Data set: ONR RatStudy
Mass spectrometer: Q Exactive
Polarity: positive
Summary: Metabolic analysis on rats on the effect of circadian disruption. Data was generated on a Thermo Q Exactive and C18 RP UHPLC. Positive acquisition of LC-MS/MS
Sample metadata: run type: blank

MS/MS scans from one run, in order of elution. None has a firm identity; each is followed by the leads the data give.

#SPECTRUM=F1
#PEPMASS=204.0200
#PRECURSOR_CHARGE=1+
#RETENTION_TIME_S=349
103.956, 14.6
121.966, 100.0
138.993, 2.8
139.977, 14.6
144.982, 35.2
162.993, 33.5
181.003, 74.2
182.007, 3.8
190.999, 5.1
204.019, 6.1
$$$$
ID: Reads as metal adduct ion.

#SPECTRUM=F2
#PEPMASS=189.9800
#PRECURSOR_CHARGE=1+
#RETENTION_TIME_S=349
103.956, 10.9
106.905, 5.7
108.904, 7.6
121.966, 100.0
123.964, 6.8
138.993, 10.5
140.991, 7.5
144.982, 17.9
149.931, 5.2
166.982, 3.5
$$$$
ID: Reads as inorganic or metal-containing ion.

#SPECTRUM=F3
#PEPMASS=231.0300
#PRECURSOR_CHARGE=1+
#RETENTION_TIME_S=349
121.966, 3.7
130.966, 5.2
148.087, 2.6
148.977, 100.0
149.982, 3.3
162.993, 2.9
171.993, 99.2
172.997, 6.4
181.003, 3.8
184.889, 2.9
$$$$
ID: Probably not a sample metabolite as such: iron adduct ion, FeC6H13N3O3+.

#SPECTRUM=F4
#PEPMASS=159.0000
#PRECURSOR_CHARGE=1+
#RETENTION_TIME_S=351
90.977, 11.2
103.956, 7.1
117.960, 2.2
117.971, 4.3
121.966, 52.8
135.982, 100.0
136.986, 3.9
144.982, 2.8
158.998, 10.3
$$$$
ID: Reads as inorganic or metal-containing ion.

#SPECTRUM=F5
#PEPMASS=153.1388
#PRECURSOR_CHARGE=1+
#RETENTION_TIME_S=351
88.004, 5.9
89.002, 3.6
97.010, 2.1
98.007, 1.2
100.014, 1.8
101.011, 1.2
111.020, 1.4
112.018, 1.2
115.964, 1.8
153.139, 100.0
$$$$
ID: Best ion formula, uncertain: C9H17N2+. Another ion of the same compound would help confirm this.

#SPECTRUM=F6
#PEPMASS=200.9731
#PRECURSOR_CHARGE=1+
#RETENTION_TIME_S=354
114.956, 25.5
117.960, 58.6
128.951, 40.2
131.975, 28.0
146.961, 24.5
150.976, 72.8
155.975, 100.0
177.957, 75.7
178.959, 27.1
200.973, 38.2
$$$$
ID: Unknown.

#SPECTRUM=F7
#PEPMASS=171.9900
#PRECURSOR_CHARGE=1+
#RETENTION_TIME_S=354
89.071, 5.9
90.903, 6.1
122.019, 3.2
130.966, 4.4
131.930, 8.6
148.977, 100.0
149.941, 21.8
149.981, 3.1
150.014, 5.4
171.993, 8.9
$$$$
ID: Reads as inorganic or metal-containing ion.

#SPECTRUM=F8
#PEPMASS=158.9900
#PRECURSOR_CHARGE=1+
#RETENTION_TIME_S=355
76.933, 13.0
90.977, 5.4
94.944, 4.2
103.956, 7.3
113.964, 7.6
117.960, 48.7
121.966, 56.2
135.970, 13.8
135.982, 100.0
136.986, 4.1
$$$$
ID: Reads as inorganic or metal-containing ion.

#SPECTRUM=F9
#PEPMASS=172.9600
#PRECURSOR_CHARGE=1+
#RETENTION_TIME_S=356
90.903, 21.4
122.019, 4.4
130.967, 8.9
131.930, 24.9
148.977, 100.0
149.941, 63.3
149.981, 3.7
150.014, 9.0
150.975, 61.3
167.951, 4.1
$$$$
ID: Reads as inorganic or metal-containing ion.

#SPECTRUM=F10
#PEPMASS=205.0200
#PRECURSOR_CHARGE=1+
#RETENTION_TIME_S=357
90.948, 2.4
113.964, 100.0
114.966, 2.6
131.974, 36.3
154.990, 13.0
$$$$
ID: Reads as inorganic or metal-containing ion.

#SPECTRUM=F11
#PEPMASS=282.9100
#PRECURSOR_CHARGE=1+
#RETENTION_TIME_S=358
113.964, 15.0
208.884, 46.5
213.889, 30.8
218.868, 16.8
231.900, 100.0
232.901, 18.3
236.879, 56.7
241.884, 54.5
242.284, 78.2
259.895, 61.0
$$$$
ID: Reads as inorganic or metal-containing ion.

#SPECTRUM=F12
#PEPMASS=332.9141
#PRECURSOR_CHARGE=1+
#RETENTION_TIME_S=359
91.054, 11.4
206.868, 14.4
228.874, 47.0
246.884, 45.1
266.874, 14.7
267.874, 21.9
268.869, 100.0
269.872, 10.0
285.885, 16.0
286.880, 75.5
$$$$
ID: Reads as inorganic or metal-containing ion.

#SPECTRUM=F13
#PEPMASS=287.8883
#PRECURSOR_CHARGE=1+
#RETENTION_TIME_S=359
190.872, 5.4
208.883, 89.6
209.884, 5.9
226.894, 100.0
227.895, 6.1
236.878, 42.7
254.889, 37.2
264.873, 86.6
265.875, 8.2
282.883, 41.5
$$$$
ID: Reads as inorganic or metal-containing ion.

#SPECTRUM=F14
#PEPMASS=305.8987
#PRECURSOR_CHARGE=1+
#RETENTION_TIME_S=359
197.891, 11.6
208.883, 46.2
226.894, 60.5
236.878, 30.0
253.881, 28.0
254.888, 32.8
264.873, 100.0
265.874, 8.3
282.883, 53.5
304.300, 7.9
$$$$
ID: Reads as inorganic or metal-containing ion.

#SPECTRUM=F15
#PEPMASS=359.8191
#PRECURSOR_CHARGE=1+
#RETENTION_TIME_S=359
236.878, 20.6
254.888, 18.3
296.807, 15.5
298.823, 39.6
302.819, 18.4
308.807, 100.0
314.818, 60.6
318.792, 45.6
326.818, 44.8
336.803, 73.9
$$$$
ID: Reads as inorganic or metal-containing ion.

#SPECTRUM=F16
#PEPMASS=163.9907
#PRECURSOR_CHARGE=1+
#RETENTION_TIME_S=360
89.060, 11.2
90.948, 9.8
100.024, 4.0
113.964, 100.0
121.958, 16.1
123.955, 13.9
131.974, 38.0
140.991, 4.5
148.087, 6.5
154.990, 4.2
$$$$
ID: Reads as inorganic or metal-containing ion.

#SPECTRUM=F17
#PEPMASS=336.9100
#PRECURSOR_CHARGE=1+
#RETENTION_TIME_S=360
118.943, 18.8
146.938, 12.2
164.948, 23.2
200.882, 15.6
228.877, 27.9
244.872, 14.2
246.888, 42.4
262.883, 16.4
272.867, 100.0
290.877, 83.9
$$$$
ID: Reads as inorganic or metal-containing ion.

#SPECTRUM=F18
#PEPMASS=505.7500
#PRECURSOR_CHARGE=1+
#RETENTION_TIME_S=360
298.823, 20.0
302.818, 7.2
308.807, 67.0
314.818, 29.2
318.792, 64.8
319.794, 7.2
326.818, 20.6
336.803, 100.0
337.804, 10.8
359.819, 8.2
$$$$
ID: Reads as inorganic or metal-containing ion.

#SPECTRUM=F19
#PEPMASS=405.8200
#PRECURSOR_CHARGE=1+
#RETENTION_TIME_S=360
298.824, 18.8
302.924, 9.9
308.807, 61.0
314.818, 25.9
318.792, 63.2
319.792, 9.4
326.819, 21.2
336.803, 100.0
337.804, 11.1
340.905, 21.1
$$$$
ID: Reads as inorganic or metal-containing ion.

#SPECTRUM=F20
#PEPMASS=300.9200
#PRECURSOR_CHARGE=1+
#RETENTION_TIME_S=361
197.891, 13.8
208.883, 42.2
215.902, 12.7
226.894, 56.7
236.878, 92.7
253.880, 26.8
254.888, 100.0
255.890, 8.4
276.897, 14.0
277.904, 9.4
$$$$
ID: Reads as inorganic or metal-containing ion.

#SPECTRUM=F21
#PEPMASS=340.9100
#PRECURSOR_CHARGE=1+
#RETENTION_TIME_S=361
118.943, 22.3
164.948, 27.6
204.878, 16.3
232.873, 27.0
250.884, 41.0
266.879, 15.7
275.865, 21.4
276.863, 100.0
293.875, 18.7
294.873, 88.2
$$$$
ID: Reads as inorganic or metal-containing ion.

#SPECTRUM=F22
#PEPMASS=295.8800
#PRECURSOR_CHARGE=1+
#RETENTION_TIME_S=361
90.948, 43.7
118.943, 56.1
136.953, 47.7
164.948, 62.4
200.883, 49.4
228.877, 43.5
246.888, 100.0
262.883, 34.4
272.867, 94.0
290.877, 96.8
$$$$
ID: Reads as inorganic or metal-containing ion.

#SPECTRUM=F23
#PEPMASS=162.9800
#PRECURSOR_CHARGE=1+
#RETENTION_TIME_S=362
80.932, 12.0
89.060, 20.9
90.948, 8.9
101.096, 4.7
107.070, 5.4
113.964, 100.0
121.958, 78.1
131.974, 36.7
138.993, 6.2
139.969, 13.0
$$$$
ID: Reads as inorganic or metal-containing ion.

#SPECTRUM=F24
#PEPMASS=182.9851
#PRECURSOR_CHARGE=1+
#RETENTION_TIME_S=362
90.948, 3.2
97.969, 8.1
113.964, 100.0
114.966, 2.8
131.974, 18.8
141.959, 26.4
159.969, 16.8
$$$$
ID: Reads as inorganic or metal-containing ion.

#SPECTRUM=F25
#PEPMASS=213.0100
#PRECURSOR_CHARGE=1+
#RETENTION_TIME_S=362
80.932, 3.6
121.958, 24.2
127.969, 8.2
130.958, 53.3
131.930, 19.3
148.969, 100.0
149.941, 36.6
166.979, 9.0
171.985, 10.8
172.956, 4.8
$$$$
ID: Reads as inorganic or metal-containing ion.

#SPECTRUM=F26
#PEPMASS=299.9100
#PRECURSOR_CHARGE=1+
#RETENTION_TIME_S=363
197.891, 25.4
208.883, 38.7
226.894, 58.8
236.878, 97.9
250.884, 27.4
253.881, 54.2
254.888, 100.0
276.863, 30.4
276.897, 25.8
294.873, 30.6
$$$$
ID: Reads as inorganic or metal-containing ion.

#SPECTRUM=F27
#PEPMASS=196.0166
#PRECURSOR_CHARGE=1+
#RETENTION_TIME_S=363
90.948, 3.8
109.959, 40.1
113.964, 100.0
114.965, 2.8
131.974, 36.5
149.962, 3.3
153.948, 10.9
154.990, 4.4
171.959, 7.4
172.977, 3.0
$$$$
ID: Reads as inorganic or metal-containing ion.

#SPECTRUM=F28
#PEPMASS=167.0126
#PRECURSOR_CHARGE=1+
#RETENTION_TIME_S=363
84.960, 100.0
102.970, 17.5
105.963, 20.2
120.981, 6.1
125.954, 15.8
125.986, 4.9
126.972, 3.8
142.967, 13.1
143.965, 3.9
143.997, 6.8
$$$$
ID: Reads as inorganic or metal-containing ion.

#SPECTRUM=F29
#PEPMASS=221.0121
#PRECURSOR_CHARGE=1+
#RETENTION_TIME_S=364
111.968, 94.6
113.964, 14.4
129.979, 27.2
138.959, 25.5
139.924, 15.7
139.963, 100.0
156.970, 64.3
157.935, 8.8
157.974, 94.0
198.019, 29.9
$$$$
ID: Reads as inorganic or metal-containing ion.

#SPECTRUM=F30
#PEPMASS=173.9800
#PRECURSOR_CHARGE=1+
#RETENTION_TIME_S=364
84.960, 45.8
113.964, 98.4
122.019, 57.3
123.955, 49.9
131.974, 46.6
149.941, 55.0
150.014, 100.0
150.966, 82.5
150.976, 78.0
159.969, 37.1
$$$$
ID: Reads as inorganic or metal-containing ion.

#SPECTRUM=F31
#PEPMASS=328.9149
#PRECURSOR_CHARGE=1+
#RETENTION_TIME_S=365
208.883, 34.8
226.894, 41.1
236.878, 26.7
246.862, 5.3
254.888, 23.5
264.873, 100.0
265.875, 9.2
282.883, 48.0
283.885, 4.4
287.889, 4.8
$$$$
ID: Reads as inorganic or metal-containing ion.

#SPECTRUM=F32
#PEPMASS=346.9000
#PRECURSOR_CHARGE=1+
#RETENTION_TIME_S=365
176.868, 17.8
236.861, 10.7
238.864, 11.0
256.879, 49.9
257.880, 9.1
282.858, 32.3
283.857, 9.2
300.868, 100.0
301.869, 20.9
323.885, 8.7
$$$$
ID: Reads as inorganic or metal-containing ion.

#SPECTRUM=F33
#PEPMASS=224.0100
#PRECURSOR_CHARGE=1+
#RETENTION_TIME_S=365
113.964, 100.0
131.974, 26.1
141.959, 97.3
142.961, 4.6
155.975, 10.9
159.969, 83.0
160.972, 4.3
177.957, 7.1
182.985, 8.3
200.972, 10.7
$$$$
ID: Reads as inorganic or metal-containing ion.

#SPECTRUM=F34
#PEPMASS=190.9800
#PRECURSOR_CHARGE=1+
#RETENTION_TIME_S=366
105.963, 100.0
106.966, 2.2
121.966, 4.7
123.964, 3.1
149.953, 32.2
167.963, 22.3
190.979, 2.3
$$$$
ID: Reads as inorganic or metal-containing ion.
